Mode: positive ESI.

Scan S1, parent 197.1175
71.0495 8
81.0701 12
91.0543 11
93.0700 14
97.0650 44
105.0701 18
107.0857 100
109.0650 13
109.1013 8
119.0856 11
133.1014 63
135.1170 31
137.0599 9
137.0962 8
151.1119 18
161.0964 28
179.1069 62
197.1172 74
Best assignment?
Likely Loliolide, CC1(C)CC(O)CC2(C)OC(=O)C=C12 (C11H16O3, [M+H]+). tR 8.9 min.
Candidates for C11H16O3 [M+H]+, with the chance of each: Loliolide, CC1(C)CC(O)CC2(C)OC(=O)C=C12 (0.83); not listed (0.17)
Fragment ions: 71.0495 C4H7O+; 81.0701 C6H9+; 91.0543 C7H7+; 93.0700 C7H9+; 97.0650 C6H9O+; 105.0701 C8H9+ (loss of C3H8O3); 107.0857 C8H11+ (loss of C3H6O3); 109.0650 C7H9O+ (loss of C4H8O2); 109.1013 C8H13+ (loss of C3H4O3); 119.0856 C9H11+ (loss of C2H6O3); 133.1014 C10H13+ (loss of CH2O2 + H2O); 135.1170 C10H15+ (loss of CH2O3); 137.0599 C8H9O2+ (loss of C3H8O); 137.0962 C9H13O+ (loss of C2H4O2); 151.1119 C10H15O+ (loss of CH2O2); 161.0964 C11H13O+ (loss of 2 H2O); 179.1069 C11H15O2+ (loss of H2O); 197.1172 C11H17O3+ precursor

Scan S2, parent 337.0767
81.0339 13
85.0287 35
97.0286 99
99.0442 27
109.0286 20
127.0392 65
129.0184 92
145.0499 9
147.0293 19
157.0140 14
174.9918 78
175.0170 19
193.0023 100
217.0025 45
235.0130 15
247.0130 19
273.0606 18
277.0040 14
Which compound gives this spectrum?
Best ion formula, uncertain: C12H17O11+. tR 2.5 min.
Fragment ions: 81.0339 C5H5O+; 85.0287 C4H5O2+; 97.0286 C5H5O2+; 99.0442 C5H7O2+; 109.0286 C6H5O2+; 127.0392 C6H7O3+; 129.0184 C5H5O4+; 145.0499 C6H9O4+; 147.0293 C5H7O5+; 157.0140 C6H5O5+; 273.0606 C11H13O8+ (loss of CH2O2 + H2O)

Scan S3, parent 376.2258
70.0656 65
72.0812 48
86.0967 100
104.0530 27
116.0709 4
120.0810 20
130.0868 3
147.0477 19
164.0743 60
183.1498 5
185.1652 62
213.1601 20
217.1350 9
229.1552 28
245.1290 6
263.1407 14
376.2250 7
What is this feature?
Small ions: 120.0810 C8H10N+, 86.0967 C5H12N+, 72.0812 C4H10N+, 70.0656 C4H8N+. Possible markers: 120.0810 (phenylalanine immonium), 86.0967 (leucine or isoleucine immonium), 70.0656 (proline immonium). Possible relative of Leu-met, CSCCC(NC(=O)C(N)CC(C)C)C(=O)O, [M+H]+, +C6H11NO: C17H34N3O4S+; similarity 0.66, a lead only. tR 8.3 min.

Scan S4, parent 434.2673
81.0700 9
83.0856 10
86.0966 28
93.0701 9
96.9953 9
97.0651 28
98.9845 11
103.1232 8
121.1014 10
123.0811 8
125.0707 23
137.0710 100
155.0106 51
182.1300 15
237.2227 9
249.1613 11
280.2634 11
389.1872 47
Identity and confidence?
Best ion formula, uncertain: C21H41NO6P+. This ion alone may not settle the call. tR 11.6 min.

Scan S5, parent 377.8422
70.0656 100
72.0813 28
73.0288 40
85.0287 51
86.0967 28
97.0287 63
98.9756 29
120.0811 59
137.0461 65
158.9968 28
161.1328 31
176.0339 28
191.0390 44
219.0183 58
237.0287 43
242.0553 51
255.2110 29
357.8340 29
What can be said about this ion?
Small ions: 161.1328 C12H17+, 137.0461 C5H5N4O+, 120.0811 C8H10N+, 97.0287 C5H5O2+, 86.0967 C5H12N+, 85.0287 C4H5O2+, 73.0288 C3H5O2+, 72.0813 C4H10N+, 70.0656 C4H8N+. Possible markers: 120.0811 (phenylalanine immonium), 86.0967 (leucine or isoleucine immonium), 70.0656 (proline immonium). tR 8.4 min.

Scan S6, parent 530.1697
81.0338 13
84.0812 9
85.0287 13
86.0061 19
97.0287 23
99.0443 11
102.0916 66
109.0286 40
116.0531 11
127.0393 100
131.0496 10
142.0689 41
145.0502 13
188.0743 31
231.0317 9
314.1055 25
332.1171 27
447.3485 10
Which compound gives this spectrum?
Best ion formula, uncertain: C23H32NO11S+. tR 9.4 min.
Fragment ions: 81.0338 C5H5O+; 84.0812 C5H10N+; 85.0287 C4H5O2+; 86.0061 C3H4NS+; 97.0287 C5H5O2+; 99.0443 C5H7O2+; 102.0916 C5H12NO+; 109.0286 C6H5O2+; 116.0531 C5H10NS+; 127.0393 C6H7O3+; 131.0496 C9H7O+; 142.0689 C7H12NS+; 145.0502 C6H9O4+; 188.0743 C8H14NO2S+; 314.1055 C14H20NO5S+; 332.1171 C14H22NO6S+

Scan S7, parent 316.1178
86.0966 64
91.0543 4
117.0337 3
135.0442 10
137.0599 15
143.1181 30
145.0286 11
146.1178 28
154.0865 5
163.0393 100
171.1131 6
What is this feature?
Tentatively O=C(C=Cc1ccc(O)c(O)c1)NCCc1ccc(O)c(O)c1 (C17H17NO5, [M+H]+). tR 8.3 min.
Candidates for C17H17NO5 [M+H]+, with the chance of each: O=C(C=Cc1ccc(O)c(O)c1)NCCc1ccc(O)c(O)c1 (0.67); C=C(C(=O)NCCc1ccc(O)c(O)c1)c1ccc(O)c(O)c1 (0.03); not listed (0.30)
Fragment ions: 86.0966 C5H12N+; 135.0442 C8H7O2+; 137.0599 C8H9O2+; 145.0286 C9H5O2+; 154.0865 C8H12NO2+; 163.0393 C9H7O3+

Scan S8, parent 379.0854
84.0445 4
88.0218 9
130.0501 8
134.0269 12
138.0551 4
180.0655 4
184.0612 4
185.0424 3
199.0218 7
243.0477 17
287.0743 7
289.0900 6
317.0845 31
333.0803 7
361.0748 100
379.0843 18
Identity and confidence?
Best ion formula, uncertain: C12H20NaO12+. This ion alone may not settle the call. tR 3.2 min.
Fragment ions: 199.0218 C6H8NaO6+; 243.0477 C8H12NaO7+; 287.0743 C10H16NaO8+ (loss of C2H4O4); 289.0900 C10H18NaO8+ (loss of C2H2O4); 317.0845 C11H18NaO9+ (loss of CH2O3); 333.0803 C11H18NaO10+ (loss of CH2O2); 361.0748 C12H18NaO11+ (loss of H2O); 379.0843 C12H20NaO12+ precursor

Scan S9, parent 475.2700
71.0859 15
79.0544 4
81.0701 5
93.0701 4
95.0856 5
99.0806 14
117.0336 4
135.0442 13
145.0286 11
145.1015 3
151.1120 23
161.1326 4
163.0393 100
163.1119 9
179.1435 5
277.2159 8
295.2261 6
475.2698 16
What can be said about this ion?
Best ion formula, uncertain: C27H39O7+. tR 11.0 min.
Fragment ions: 71.0859 C5H11+; 79.0544 C6H7+; 81.0701 C6H9+; 93.0701 C7H9+; 95.0856 C7H11+; 99.0806 C6H11O+; 135.0442 C8H7O2+; 145.0286 C9H5O2+; 151.1120 C10H15O+; 161.1326 C12H17+; 163.0393 C9H7O3+; 163.1119 C11H15O+; 179.1435 C12H19O+; 277.2159 C18H29O2+; 295.2261 C18H31O3+; 475.2698 C27H39O7+ precursor

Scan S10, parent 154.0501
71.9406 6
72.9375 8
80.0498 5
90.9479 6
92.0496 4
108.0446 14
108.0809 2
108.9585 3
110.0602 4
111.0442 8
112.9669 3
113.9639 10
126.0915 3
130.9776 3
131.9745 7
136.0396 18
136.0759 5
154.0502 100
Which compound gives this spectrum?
C7H8NO3+; most likely C7H7NO3 as [M+H]+. No structure assigned. tR 9.5 min.

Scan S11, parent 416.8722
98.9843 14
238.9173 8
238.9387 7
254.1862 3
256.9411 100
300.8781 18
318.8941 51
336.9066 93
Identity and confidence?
Reads as inorganic or metal-containing ion. tR 3.7 min.

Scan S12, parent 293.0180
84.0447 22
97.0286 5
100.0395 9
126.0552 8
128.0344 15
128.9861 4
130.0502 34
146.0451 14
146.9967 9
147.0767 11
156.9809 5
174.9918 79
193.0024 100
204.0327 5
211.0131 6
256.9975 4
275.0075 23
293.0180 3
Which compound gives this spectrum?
Reads as metal adduct ion. tR 2.4 min.

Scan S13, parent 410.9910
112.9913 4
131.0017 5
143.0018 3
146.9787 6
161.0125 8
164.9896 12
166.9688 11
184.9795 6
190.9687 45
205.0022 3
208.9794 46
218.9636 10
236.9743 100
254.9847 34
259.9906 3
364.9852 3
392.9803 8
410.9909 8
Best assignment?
Reads as inorganic or metal-containing ion. tR 5.7 min.

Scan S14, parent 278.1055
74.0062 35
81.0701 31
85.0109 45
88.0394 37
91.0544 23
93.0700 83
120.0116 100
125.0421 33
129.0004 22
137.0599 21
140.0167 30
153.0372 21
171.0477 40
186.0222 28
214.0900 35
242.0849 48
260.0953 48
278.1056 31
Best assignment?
Best ion formula, uncertain: C11H20NO5S+. tR 8.8 min.
Fragment ions: 74.0062 C2H4NS+; 81.0701 C6H9+; 85.0109 C4H5S+; 88.0394 C3H6NO2+; 91.0544 C7H7+; 93.0700 C7H9+; 120.0116 C3H6NO2S+; 125.0421 C7H9S+; 129.0004 C5H5O2S+; 137.0599 C8H9O2+; 140.0167 C6H6NOS+; 153.0372 C8H9OS+; 171.0477 C8H11O2S+; 214.0900 C10H16NO2S+ (loss of CH2O2 + H2O); 242.0849 C11H16NO3S+ (loss of 2 H2O); 260.0953 C11H18NO4S+ (loss of H2O); 278.1056 C11H20NO5S+ precursor

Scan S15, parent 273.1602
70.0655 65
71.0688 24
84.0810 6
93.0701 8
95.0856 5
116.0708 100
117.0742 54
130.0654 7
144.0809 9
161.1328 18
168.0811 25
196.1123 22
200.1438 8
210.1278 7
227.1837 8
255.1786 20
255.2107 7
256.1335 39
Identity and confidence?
Precursor loses NH3 to 256.1335. Small ions: 161.1328 C12H17+, 144.0809 C10H10N+, 130.0654 C9H8N+, 116.0708 C5H10NO2+, 95.0856 C7H11+, 93.0701 C7H9+, 84.0810 C5H10N+, 70.0655 C4H8N+. Possible markers: 70.0655 (proline immonium). tR 8.8 min.

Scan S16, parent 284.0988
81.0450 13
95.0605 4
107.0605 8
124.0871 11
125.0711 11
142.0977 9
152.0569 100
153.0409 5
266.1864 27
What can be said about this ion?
C10H14N5O5+; most likely C10H13N5O5 as [M+H]+. No structure assigned. tR 3.0 min.
Candidates for C10H13N5O5 [M+H]+, with the chance of each: Guanosine, Nc1nc2c(ncn2C2OC(CO)C(O)C2O)c(=O)[nH]1 (0.31); not listed (0.69)
Fragment ions: 81.0450 C4H5N2+; 107.0605 C6H7N2+; 124.0871 C6H10N3+; 125.0711 C6H9N2O+; 142.0977 C6H12N3O+; 152.0569 C5H6N5O+; 153.0409 C5H5N4O2+

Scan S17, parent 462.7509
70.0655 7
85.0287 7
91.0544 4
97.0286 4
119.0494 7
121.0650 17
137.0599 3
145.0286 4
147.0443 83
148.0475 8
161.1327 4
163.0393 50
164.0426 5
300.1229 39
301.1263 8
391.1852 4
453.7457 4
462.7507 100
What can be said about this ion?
Small ions: 121.0650 C8H9O+, 85.0287 C4H5O2+, 70.0655 C4H8N+. tR 8.6 min.

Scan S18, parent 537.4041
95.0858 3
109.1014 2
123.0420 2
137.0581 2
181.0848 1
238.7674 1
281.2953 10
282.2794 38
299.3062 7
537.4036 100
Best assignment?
Small ions: 109.1014 C8H13+, 95.0858 C7H11+. tR 14.1 min.

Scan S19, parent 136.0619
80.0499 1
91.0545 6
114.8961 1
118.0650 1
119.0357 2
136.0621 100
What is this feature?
Ion formula C5H6N5+; adduct and structure open. tR 14.4 min.

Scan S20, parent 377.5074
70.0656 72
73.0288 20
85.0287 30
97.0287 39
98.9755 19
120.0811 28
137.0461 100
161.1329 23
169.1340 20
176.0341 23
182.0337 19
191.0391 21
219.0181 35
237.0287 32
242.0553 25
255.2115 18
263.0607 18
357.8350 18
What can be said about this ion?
Small ions: 169.1340 C9H17N2O+, 161.1329 C12H17+, 137.0461 C5H5N4O+, 120.0811 C8H10N+, 97.0287 C5H5O2+, 85.0287 C4H5O2+, 73.0288 C3H5O2+, 70.0656 C4H8N+. Possible markers: 120.0811 (phenylalanine immonium), 70.0656 (proline immonium). tR 8.4 min.

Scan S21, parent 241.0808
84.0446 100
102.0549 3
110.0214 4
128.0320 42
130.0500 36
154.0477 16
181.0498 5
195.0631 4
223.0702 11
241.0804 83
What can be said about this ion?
C8H14N2NaO5+; most likely C8H14N2O5 as [M+Na]+. No structure assigned. This ion alone may not settle the call. tR 2.8 min.
Fragment ions: 84.0446 C4H6NO+; 128.0320 C3H7NNaO3+; 130.0500 C5H8NO3+; 154.0477 C5H9NNaO3+ (loss of C3H5NO2); 223.0702 C8H12N2NaO4+ (loss of H2O); 241.0804 C8H14N2NaO5+ precursor

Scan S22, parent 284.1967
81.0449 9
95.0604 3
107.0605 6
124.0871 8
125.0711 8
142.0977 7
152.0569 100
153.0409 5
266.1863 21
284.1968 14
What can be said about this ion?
Precursor loses H2O to 266.1863. Small ions: 142.0977 C6H12N3O+, 125.0711 C6H9N2O+, 124.0871 C6H10N3+, 107.0605 C6H7N2+, 81.0449 C4H5N2+. tR 3.1 min.

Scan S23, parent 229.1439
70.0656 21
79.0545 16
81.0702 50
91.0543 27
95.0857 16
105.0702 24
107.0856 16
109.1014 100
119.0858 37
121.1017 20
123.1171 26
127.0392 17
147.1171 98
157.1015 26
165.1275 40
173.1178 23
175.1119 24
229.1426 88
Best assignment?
Precursor loses 3 H2O to 175.1119, CH2O2 + H2O to 165.1275. Small ions: 173.1178 C9H17O3+, 165.1275 C11H17O+, 127.0392 C6H7O3+, 123.1171 C9H15+, 121.1017 C9H13+, 109.1014 C8H13+, 107.0856 C8H11+, 95.0857 C7H11+, 81.0702 C6H9+, 79.0545 C6H7+, 70.0656 C4H8N+. Possible markers: 70.0656 (proline immonium). tR 9.8 min.

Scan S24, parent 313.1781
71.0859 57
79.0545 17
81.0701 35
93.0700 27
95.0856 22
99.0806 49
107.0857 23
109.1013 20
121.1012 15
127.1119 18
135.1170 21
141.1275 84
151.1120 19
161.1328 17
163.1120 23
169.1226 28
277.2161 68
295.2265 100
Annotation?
Best ion formula, uncertain: C18H26NaO3+. This ion alone may not settle the call. tR 10.5 min.
Fragment ions: 71.0859 C5H11+; 79.0545 C6H7+; 81.0701 C6H9+; 93.0700 C7H9+; 95.0856 C7H11+; 99.0806 C6H11O+; 107.0857 C8H11+; 109.1013 C8H13+; 121.1012 C9H13+; 127.1119 C8H15O+; 135.1170 C10H15+; 141.1275 C9H17O+; 151.1120 C10H15O+; 161.1328 C12H17+; 163.1120 C11H15O+; 169.1226 C10H17O2+

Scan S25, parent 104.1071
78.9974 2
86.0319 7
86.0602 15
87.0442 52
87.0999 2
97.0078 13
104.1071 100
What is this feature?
Best ion formula, uncertain: C5H14NO+. tR 5.9 min.

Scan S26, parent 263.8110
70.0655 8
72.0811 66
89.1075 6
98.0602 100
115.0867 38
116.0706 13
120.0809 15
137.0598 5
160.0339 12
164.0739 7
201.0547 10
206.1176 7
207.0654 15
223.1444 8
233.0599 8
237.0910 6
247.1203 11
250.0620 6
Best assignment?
Unknown. tR 7.7 min.

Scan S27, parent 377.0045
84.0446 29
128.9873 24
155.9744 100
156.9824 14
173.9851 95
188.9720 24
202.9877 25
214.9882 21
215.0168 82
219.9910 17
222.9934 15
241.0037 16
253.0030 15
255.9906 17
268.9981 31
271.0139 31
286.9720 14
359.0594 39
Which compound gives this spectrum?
Probably not a sample metabolite as such: iron adduct ion, FeC8H18N2O9Cl+. tR 2.9 min.

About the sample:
Species: Solanum lycopersicum
MS platform: Q Exactive
Study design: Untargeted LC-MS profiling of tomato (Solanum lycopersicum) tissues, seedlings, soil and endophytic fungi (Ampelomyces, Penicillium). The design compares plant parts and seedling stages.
This injection: material: Skin; extract: methanol-water (1:1); method: Scherzo column, positive ESI, Q Exactive
Study: Tomato Endophyte Positive Mode
